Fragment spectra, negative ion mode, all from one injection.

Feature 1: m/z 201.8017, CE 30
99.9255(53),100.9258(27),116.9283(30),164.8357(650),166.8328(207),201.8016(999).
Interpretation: Likely inorganic or metal-containing ion. Confidence 0.80. Retention 5.8 min.

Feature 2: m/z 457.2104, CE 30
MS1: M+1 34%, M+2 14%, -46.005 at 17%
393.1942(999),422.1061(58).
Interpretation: Mass differences fit CH2O2 + H2O to 393.1942. Formula candidates: C19H37O10S- (60% of fragment height). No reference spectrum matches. Retention 5.9 min.

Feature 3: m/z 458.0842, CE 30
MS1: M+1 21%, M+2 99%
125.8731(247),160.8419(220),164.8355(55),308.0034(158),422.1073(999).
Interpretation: Mass differences fit HCl to 422.1073. Formula candidates: C19H21ClNO10- (38% of fragment height). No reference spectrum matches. Retention 5.8 min.

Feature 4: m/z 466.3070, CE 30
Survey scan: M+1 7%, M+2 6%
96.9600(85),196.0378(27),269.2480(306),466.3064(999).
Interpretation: Ion C27H45O4S-, likely [M-H]- of C27H46O4S; structure open. Likely class: Steroids and steroid derivatives. What was isolated is the M+1 isotope of that ion. Confidence 0.79. Retention 5.8 min.

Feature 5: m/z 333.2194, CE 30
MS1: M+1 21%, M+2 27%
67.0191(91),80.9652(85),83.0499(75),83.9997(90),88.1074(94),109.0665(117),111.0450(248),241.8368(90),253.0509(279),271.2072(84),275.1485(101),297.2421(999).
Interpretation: Tentative composition C18H34ClO3-. Confidence 0.71. Retention 5.8 min.
Fragment ions: m/z 67.0191 C4H3O-; m/z 83.0499 C5H7O-; m/z 109.0665 C7H9O-; m/z 111.0450 C6H7O2-; m/z 297.2421 C18H33O3-

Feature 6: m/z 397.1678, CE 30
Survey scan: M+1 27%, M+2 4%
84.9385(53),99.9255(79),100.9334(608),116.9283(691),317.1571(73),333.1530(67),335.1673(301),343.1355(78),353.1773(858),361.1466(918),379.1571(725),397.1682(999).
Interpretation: Mass differences fit H2O to 379.1571, 2 H2O to 361.1466, CO2 to 353.1773. No confident formula. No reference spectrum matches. Retention 5.8 min.

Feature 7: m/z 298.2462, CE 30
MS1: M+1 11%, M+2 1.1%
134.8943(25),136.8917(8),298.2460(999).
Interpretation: Likely inorganic or metal-containing ion. Confidence 0.80. Retention 5.8 min.

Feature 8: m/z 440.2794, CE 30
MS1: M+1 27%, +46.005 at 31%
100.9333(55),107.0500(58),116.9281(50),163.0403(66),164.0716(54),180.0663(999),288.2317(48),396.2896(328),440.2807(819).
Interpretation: A weak lead: FA 18:3 amide of tyrosine, C27H39NO4, [M-H]-. Confidence 0.64. Retention 5.8 min.
Fragment ions: m/z 107.0500 C7H7O-; m/z 163.0403 C9H7O3-; m/z 164.0716 C9H10NO2-; m/z 180.0663 C9H10NO3-; m/z 396.2896 C26H38NO2-; m/z 440.2807 precursor

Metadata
Sample origin: Mus musculus
Acquired on: Thermo Orbitrap Exploris 120
Preparation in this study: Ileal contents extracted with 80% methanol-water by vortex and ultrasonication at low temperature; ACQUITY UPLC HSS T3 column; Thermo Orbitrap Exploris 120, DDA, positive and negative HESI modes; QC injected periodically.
Sample metadata: strain: C57BL/6J; material: ileal contents; extract: 80% methanol-water; time: 8 weeks; dose: 0 mg/kg; treatment: saline control (gavage)
Data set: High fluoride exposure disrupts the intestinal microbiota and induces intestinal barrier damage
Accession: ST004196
